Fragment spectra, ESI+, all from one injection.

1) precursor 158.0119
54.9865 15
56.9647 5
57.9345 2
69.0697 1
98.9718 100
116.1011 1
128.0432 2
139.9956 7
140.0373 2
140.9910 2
Reads as inorganic or metal-containing ion. Retention 8 s.

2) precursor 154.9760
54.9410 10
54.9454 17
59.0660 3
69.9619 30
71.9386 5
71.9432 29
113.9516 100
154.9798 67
Reads as inorganic or metal-containing ion. Retention 95 s.

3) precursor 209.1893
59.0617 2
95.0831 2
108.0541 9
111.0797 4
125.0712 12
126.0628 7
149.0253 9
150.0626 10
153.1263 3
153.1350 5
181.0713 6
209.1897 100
Tentative composition C14H25O+. A better scan would help confirm this. Retention 52 s.

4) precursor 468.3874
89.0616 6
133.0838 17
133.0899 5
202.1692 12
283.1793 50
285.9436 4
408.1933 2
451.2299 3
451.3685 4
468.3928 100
Tentative composition C24H54NO7+. This spectrum alone may not be enough to confirm it. Retention 61 s.

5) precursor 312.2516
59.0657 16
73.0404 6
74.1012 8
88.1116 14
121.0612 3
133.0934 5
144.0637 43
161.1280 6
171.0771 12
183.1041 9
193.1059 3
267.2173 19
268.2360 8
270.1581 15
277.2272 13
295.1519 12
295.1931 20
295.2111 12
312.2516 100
Tentative composition C18H34NO3+. A better scan would help confirm this. Retention 49 s.

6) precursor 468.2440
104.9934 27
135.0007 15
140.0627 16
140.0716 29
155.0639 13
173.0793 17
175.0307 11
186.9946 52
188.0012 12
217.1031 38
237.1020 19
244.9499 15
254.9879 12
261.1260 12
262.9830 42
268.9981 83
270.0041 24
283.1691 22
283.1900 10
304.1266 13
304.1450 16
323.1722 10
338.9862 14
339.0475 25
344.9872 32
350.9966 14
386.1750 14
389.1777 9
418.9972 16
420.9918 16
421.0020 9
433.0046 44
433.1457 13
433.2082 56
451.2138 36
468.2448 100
Composition C20H38NO11+; not identified further. A better scan would help confirm this. Retention 22 s.

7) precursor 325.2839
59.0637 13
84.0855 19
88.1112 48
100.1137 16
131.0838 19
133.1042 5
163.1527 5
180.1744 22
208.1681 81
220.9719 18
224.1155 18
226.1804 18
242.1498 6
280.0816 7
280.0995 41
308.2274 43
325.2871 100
Tentative composition C19H37N2O2+. Retention 57 s.

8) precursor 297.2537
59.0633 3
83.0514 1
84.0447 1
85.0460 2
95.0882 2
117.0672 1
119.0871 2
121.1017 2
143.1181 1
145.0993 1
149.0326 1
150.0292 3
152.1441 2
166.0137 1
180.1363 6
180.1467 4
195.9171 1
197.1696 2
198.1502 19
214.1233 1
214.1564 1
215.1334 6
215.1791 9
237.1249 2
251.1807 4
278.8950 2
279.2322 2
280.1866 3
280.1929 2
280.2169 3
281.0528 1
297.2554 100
Tentative formulas, best first: C17H33N2O2+, score 0.09. By mass alone: 152.1441 C10H18N+, 121.1017 C9H13+, 84.0447 C4H6NO+. Retention 28 s.

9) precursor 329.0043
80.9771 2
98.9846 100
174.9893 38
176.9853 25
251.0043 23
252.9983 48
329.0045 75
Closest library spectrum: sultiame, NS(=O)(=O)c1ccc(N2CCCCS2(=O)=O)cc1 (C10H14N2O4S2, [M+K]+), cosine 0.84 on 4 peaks; too weak to name it. Retention 83 s.

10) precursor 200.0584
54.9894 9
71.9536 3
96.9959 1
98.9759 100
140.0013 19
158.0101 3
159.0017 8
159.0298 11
Probably not a sample metabolite as such: calcium adduct ion, CaC7H14NO3+. Retention 95 s.

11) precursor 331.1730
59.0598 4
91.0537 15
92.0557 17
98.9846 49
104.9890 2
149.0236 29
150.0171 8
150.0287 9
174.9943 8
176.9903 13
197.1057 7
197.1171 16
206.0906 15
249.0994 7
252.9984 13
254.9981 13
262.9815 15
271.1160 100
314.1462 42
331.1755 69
Tentative formulas, best first: C15H24N4NaO3+, score 0.17. Mass differences fit NH3 to 314.1462. By mass alone: 91.0537 C7H7+. Possible markers: 91.0537 (benzyl or tropylium). Retention 27 s.

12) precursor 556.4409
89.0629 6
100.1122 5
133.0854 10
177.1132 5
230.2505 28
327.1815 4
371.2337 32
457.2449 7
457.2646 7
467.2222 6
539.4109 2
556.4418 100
Composition C28H62NO9+; not identified further. Retention 55 s.

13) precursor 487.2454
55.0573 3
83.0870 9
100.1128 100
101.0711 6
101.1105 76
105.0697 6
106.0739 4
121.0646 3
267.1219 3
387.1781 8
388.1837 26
By mass alone: 105.0697 C8H9+, 101.0711 C4H9N2O+, 100.1128 C6H14N+. Retention 32 s.

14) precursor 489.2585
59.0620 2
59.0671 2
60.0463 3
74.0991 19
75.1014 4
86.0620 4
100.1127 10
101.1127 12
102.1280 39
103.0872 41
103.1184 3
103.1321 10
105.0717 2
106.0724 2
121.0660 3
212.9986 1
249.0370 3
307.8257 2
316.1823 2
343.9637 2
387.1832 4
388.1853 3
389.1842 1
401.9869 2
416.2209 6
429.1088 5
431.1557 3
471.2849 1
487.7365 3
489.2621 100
By mass alone: 103.0872 C4H11N2O+, 102.1280 C6H16N+, 100.1127 C6H14N+. Retention 33 s.

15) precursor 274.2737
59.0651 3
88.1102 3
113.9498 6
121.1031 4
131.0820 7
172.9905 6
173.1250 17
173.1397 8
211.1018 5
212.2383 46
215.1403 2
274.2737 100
Likely formula C16H35NO2 ([M+H]+, ion C16H36NO2+). Retention 55 s.

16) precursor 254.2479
55.0566 2
67.0578 4
69.0681 1
69.0769 1
79.0541 1
81.0721 6
83.0851 4 C6H11+
84.0825 2
85.0426 3
87.0451 1
115.0767 3
125.1055 4
127.0853 9
129.0643 1
137.1301 1
141.0961 3
152.0430 1
153.0965 2
154.0966 1
155.0854 2
163.0760 7
167.1502 1
167.1626 3
171.0217 2
171.1427 3
172.1691 52 C10H22NO+
175.0944 3
194.1291 1
212.1017 1
237.1302 12
237.1756 8
254.2483 100 C16H32NO+ precursor
Likely formula C16H31NO ([M+H]+, ion C16H32NO+). Retention 80 s.
Candidates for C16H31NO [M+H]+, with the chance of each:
  N-cyclohexyldecanamide, CCCCCCCCCC(=O)NC1CCCCC1: 0.14
  something else: 0.86

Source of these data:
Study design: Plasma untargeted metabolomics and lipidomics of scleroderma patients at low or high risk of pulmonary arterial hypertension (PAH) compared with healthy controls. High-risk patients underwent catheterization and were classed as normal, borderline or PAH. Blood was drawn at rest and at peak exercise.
Material: lipid standards
Run type: standard
Method: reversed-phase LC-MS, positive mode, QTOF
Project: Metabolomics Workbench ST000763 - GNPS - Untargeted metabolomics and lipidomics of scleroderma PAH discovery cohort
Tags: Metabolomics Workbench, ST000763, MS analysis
